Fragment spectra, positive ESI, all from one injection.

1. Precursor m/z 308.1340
244.1197 100 C11H18NO5+ (loss of CH2O2 + H2O)
226.1131 34
272.1132 29 C12H18NO6+ (loss of 2 H2O)
290.1210 21
245.1224 19
128.1091 18 C7H14NO+
262.1283 12 C11H20NO6+ (loss of CH2O2)
188.0524 11
112.0408 11 C5H6NO2+
158.0500 10
152.0306 10
234.0612 9 C8H12NO7+ (loss of C4H10O)
182.1107 9
216.0526 7
273.1064 7
152.1099 6
198.1108 6
168.0755 6
195.0784 6
227.1098 6
170.0374 5
143.0274 5
180.1050 5
226.0429 5
164.1145 5
174.0405 5 C6H8NO5+
184.0782 5
176.0657 5
115.0470 5
218.0001 5
215.0600 5
130.0515 5 C5H8NO3+
96.0411 4
163.0836 4
110.0572 4
261.8362 4
Interpretation: Ion formula C12H22NO8+; adduct and structure open. A better scan would help confirm this. RT = 26 s

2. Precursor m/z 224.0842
125.0170 100 C7H6Cl+ (loss of C5H9NO)
127.0164 33
151.0342 22
144.0948 16
180.0661 11
154.0821 11
172.0943 10
179.0698 10
207.0563 9 C12H12ClO+ (loss of NH3)
162.0532 9
126.9638 9
167.0131 8
165.0158 8
148.0373 8
129.0692 8 C10H9+ (loss of C2H6ClNO)
163.0340 7
134.0641 7
126.0181 7
153.0676 7
166.0157 6
183.0476 5
143.0961 5
109.0576 5
149.0246 5
181.0003 5
Interpretation: Ion formula C12H15ClNO+; adduct and structure open. A better scan would help confirm this. RT = 163 s

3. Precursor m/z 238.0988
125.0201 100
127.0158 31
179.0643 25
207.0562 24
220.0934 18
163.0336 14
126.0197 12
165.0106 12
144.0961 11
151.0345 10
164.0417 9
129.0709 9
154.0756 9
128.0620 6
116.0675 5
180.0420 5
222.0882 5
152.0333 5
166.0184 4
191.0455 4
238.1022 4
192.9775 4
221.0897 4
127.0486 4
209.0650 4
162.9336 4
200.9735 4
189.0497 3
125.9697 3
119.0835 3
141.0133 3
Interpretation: Ion formula C13H17ClNO+; adduct and structure open. A better scan would help confirm this. Much of the strong signal is not assigned to this ion. RT = 168 s

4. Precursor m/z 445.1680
302.1404 100 C14H24NO4S+
126.0254 85
166.1609 25 C11H20N+
303.1468 24
274.1485 20 C13H24NO3S+
212.1683 20
256.1897 17 C14H26NO3+
320.1487 14
238.1832 14 C14H24NO2+
149.1364 11
167.1434 8 C11H19O+
194.1563 7 C12H20NO+
107.0906 7
238.1339 7
302.0768 7 C9H20NO6S2+
292.1569 7 C13H26NO4S+
175.0932 6
195.1555 6
257.1491 6 C12H21N2O4+
231.1597 6 C12H23O4+
321.1273 6 C12H21N2O8+
400.1141 6 C14H26NO8S2+ (loss of C2H7N)
304.1251 5 C13H22NO5S+
257.1957 5
150.1384 4
159.1157 4
196.1347 4 C11H18NO2+
185.1383 4
95.0557 4
226.0963 4
128.0284 4
180.1153 4
147.1189 4
163.0816 4
164.1446 3
251.0177 3
Interpretation: Ion C16H33N2O8S2+, likely [M+H]+ of C16H32N2O8S2; structure open. RT = 180 s.
Candidates for C16H32N2O8S2 [M+H]+, with the chance of each: O=C(CCCCCCCCCCC(=O)NCCS(=O)(=O)O)NCCS(=O)(=O)O (in silico) 20% | something else 80%

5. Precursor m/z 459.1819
316.1576 100 C15H26NO4S+
126.0250 64
288.1680 23
317.1593 21
163.1435 17 C7H19N2O2+
334.1674 17 C15H28NO5S+
181.1577 13 C12H21O+
190.1540 10
173.1303 9 C8H17N2O2+
318.1506 9
218.0822 9 C12H12NO3+
164.1572 8
209.1511 8 C8H21N2O4+
191.1498 7
222.0791 7
107.0875 7 C8H11+
201.1255 6 C9H17N2O3+
335.1733 6
184.1109 6
95.0809 5
232.1133 5 C17H14N+
252.1858 5
289.1548 5 C16H21N2O3+
298.1510 5
198.1980 5
203.1009 5
149.1302 5 C6H17N2O2+
306.1552 5
324.0745 5 C11H18NO8S+
212.1145 4 C7H18NO6+
271.0829 4 C9H19O7S+
158.1203 4
204.0787 4
166.0942 4
231.0684 4
275.1549 4
Interpretation: Ion C17H35N2O8S2+, likely [M+H]+ of C17H34N2O8S2; structure open. A better scan would help confirm this. RT = 193 s.
Candidates for C17H34N2O8S2 [M+H]+, with the chance of each: O=C(CCCCCCCCCCCC(=O)NCCS(=O)(=O)O)NCCS(=O)(=O)O (in silico) 16% | something else 84%

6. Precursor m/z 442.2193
184.0743 100 C5H15NO4P+
104.1081 21 C5H14NO+
125.0029 11
185.0768 9
442.2182 7
440.2144 5
147.1200 5
230.0918 5
184.0201 4
271.1082 4
189.0965 4
282.1468 4
425.1803 4
105.0707 4
191.1237 4
240.0857 3
272.0870 3
326.1373 3
198.1369 3
218.0366 3
96.0454 3
135.0837 3
270.0802 3
320.2149 3
164.0179 3
280.2139 3
194.1678 3
214.0070 3
224.8630 3
114.0661 3
283.2672 3
280.1341 3
363.0114 3
139.0633 3
297.1950 3
339.0239 3
Interpretation: Tentative composition C18H37NO9P+. RT = 206 s.
Candidates for C18H36NO9P [M+H]+, with the chance of each: CC(=O)OC(COCCCCCCCC(=O)O)COP(=O)([O-])OCC[N+](C)(C)C 13% | something else 87%

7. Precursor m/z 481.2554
356.2444 100 C19H34NO5+
126.0250 61
231.1613 42 C12H23O4+
315.1756 23
357.2462 22
149.1282 21 C6H17N2O2+
269.1797 19
355.2517 18 C20H35O5+
320.1401 17
167.1462 15
302.1411 15 C14H24NO4S+
212.1595 14
232.1564 14 C11H22NO4+
162.1154 12
168.1490 10
159.1178 10 C12H15+
270.1703 10 C14H24NO4+
166.1660 9
274.1449 9
195.1406 8 C12H19O2+
233.0603 7
358.2324 7
205.1579 7
199.0862 7 C12H11N2O+
197.1342 7 C15H17+
144.1073 7
142.0842 6
184.0672 6
267.1320 6
292.1348 6
297.1719 6
121.0896 6
108.0952 6
234.0651 6
249.1568 6
357.0667 6
Interpretation: Ion C21H41N2O8S+, likely [M+H]+ of C21H40N2O8S; structure open. A better scan would help confirm this. RT = 207 s.
Candidates for C21H40N2O8S [M+H]+, with the chance of each: C[N+](C)(C)CC(CC(=O)[O-])OC(=O)CCCCCCCCCCC(=O)NCCS(=O)(=O)O (in silico) 18% | something else 82%

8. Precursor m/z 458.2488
184.0743 100 C5H15NO4P+
165.0930 30 C10H13O2+
104.1088 15 C5H14NO+
426.2260 10 C18H37NO8P+ (loss of CH4O)
125.0020 7 C2H6O4P+
185.0776 7
105.1147 4
394.1949 3
243.1595 3
166.0567 2
408.2091 2
166.0885 2
Interpretation: Tentative composition C19H41NO9P+. RT = 209 s

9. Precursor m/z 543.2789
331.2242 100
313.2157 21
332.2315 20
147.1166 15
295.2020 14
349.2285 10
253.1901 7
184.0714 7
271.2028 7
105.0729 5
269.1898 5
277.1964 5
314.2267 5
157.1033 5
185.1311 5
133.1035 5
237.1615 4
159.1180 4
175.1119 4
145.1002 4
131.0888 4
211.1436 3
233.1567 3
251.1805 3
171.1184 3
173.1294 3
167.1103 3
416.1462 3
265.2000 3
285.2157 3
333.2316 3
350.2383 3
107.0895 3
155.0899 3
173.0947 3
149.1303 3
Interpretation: Tentative composition C27H43O11+. A better scan would help confirm this. RT = 211 s

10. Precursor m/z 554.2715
148.0064 100 C4H6NO3S+
429.2617 37 C24H38NaO5+
411.2555 21
482.2358 20
536.2709 13 C26H43NNaO7S+ (loss of H2O)
501.2413 13
518.2332 12
500.2397 12
430.2677 12
184.0751 11
483.2234 10
393.2474 8
447.2671 7
462.2495 7
405.1250 6
145.1064 6 C8H17S+
502.2339 6
374.1176 6
511.1509 6
428.2487 6
199.0622 5
203.1476 5 C11H23OS+
519.2673 5
126.0200 5 C5H4NO3+
213.1267 5
222.0536 5
183.0557 5
147.9685 5 CH3NNaO4S+
219.1044 5
463.2363 5
166.0805 5
336.2405 5
412.2249 5
389.1581 5
230.1265 5
290.2520 5
Interpretation: Tentative composition C26H45NNaO8S+. RT = 213 s

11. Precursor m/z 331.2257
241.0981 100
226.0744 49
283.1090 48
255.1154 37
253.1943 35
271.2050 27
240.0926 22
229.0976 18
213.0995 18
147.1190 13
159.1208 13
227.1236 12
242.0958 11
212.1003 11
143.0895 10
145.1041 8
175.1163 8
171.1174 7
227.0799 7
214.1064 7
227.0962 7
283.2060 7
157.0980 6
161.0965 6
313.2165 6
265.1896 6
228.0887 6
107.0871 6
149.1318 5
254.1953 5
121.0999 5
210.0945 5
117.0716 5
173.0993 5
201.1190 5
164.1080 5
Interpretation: Reads as metal adduct ion. RT = 221 s

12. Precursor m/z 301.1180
241.0976 100 C14H13N2O2+ (loss of C2H4O2)
226.0737 58
213.1039 31 C13H13N2O+ (loss of C3H4O3)
212.0943 28 C10H14NO4+ (loss of C6H3N)
255.1128 24 C15H15N2O2+ (loss of CH2O2)
240.0883 21
198.0823 19
242.0981 18
227.0819 18 C13H11N2O2+ (loss of C3H6O2)
227.1211 14 C14H15N2O+ (loss of C2H2O3)
225.0662 13 C13H9N2O2+ (loss of C3H8O2)
283.1115 11 C16H15N2O3+ (loss of H2O)
229.0935 10
197.0718 9 C12H9N2O+
256.1158 7
213.0663 7 C12H9N2O2+ (loss of C4H8O2)
199.0868 6
239.0818 6 C14H11N2O2+ (loss of C2H6O2)
184.0703 6
170.0856 6
209.1102 6 C14H13N2+ (loss of C2H4O4)
186.0951 5
214.1138 5
210.0918 5 C14H12NO+ (loss of C2H5NO3)
211.0885 4 C13H11N2O+ (loss of C3H6O3)
240.0396 4
237.1026 4 C15H13N2O+ (loss of CH2O2 + H2O)
169.0914 4
169.0646 4
238.0948 3
155.0760 3
199.1247 3
269.1200 3
182.0983 3
224.0755 3
172.0678 3
Interpretation: Ion C16H17N2O4+, likely [M+H]+ of C16H16N2O4; structure open. RT = 222 s

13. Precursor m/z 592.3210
533.2476 100 C23H43NaO10P+ (loss of C3H9N)
409.2519 34
184.0752 34
534.2456 24 C22H42NNaO10P+ (loss of C4H10)
104.1087 21 C5H14NO+
592.3238 14 C26H52NNaO10P+ precursor
535.2318 8
410.2540 8
146.9787 8
533.1050 5
554.2477 4
375.1171 4 C14H25NaO8P+
572.2538 4
105.1199 4
570.2394 3
409.1581 3
531.2297 3
574.2797 3
202.1083 3
552.2072 3
359.1806 3
498.2395 3
575.3057 3
240.0713 2
554.2238 2
411.2449 2
353.2456 2
590.1952 2
208.0533 2
505.2037 2
534.1499 2
173.1184 2
571.2331 2
126.0512 2
185.0803 2
229.1229 2
Interpretation: Tentatively the lipid LPC 18:1;O3 (C26H52NO10P, [M+Na]+). This ion alone may not settle the call. RT = 231 s

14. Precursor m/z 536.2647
148.0063 100
411.2489 51 C24H36NaO4+
484.2479 17
126.0257 16
412.2546 16
245.0483 15
500.2361 14
393.2355 14
518.2537 13 C26H41NNaO6S+ (loss of H2O)
165.0929 11 C10H13O2+
536.2620 10 C26H43NNaO7S+ precursor
337.2553 9
208.0690 8
463.2636 8
336.2405 8
335.2368 7
501.2441 6
462.2606 6
482.2278 6
227.1423 5
159.1177 5 C12H15+
412.1993 5 C24H30NO3S+
502.2674 5
502.2293 4
485.2584 4
319.2362 4
213.1631 4
359.2366 4
149.1316 4
519.2365 4
519.2648 4
175.1151 4
223.1526 4
234.0844 4
149.0110 4
269.1892 4
Interpretation: Ion C26H43NNaO7S+, likely [M+Na]+ of C26H43NO7S; structure open. RT = 239 s.
Candidates for C26H43NO7S [M+Na]+, with the chance of each: 7-oxo-taurodeoxycholate, CC(CCC(=O)NCCS(=O)(=O)O)C1CCC2C3C(=O)CC4CC(O)CCC4(C)C3CC(O)C12C 8% | CC(CCC(=O)NCCS(=O)(=O)O)C1CCC2C3C(O)C(=O)C4CC(O)CCC4(C)C3CCC12C (in silico) 5% | something else 87%

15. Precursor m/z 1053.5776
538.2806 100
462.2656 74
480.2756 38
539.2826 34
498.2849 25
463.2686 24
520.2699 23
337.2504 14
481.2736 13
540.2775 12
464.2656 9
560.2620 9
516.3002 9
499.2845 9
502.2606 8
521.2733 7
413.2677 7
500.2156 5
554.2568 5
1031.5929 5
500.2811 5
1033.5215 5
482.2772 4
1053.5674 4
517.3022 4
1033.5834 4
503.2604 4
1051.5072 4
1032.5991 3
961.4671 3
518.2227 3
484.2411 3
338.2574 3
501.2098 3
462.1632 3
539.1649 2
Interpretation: Ion formula C52H90N2NaO14S2+; adduct and structure open. RT = 256 s

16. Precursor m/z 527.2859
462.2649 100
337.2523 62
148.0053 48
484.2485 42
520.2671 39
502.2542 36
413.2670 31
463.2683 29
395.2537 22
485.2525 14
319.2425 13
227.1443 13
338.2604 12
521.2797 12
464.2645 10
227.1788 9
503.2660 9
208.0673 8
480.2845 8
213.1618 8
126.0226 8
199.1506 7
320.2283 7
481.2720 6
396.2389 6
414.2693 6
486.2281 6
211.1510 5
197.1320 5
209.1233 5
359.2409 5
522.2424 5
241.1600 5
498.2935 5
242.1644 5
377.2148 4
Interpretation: Ion formula C27H43O10+; adduct and structure open. A better scan would help confirm this. RT = 258 s

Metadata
Source given for the study: animalia
Acquired on: maXis
Preparation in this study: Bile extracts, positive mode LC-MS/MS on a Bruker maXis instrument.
Material: bile
Method: positive mode LC-MS/MS, maXis
Study: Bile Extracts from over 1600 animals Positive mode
